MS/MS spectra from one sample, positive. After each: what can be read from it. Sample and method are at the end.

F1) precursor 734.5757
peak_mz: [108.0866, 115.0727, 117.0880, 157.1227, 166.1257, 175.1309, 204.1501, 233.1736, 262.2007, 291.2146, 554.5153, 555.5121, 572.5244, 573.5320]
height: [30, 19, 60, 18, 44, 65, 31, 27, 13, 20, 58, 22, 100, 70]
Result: Likely formula C40H79NO10 ([M+H]+, ion C40H80NO10+). Confidence 0.90. Observed at 6.1 min.
Peak formulas, by exact mass: 157.1227 C9H17O2+ | 175.1309 C9H19O3+ | 233.1736 C12H25O4+ | 262.2007 C13H28NO4+ | 291.2146 C15H31O5+ | 554.5153 C34H68NO4+ | 555.5121 C38H67O2+ | 572.5244 C34H70NO5+

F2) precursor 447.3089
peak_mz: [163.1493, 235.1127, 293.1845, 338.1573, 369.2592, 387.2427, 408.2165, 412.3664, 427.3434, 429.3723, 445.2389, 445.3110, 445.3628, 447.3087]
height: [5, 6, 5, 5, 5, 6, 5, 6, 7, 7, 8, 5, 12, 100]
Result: Precursor loses C6H6 to 369.2592. Observed at 5.5 min.

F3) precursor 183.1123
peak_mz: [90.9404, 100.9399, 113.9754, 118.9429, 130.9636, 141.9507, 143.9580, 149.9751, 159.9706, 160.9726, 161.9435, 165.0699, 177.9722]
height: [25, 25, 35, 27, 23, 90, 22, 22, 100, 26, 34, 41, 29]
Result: Ion formula probably C9H15N2O2+. May be an in-source fragment. Observed at 1.6 min.

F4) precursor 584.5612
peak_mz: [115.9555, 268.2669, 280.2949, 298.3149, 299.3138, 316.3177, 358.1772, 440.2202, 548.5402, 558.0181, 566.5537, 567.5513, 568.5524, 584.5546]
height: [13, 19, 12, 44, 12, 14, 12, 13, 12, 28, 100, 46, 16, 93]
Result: Ion formula probably C36H74NO4+. Confidence 0.80. Observed at 7.2 min.
Peak formulas, by exact mass: 316.3177 C19H42NO2+ | 548.5402 C36H70NO2+ (2 H2O lost) | 566.5537 C36H72NO3+ (H2O lost) | 584.5546 C36H74NO4+ (precursor)

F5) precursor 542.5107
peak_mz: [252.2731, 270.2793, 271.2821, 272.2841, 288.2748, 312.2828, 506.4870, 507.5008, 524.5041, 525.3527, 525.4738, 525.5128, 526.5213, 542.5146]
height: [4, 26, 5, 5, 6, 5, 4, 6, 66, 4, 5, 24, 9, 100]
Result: Ion formula probably C33H68NO4+. Confidence 0.79. Observed at 6.5 min.
Peak formulas, by exact mass: 270.2793 C17H36NO+ | 506.4870 C33H64NO2+ (2 H2O lost) | 524.5041 C33H66NO3+ (H2O lost) | 542.5146 C33H68NO4+ (precursor)

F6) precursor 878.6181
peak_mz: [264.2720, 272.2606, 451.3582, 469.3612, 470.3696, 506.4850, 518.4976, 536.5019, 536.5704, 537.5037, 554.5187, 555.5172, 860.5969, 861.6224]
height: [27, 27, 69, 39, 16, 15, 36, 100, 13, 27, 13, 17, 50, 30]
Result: Tentatively the lipid Hex2Cer 34:1;O3 (C46H87NO14, [M+H]+). This scan alone may not settle the call. Confidence 0.83. Observed at 6.1 min.
Peak formulas, by exact mass: 469.3612 C31H49O3+ | 536.5019 C34H66NO3+ | 536.5704 C36H74NO+ | 860.5969 C46H86NO13+ (H2O lost)

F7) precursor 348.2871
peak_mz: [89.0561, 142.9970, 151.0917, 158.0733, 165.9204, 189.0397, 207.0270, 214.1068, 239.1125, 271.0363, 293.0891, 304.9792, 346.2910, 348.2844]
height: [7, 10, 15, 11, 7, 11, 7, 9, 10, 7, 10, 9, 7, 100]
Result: Composition C20H39NNaO2+; not identified further. This ion alone may not settle the call. Observed at 5.0 min.

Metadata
Organism or sample type: Homo sapiens
Acquired on: maXis
Clinical group: healthy
Material: feces
Data set: DrugMetabolism
Tags: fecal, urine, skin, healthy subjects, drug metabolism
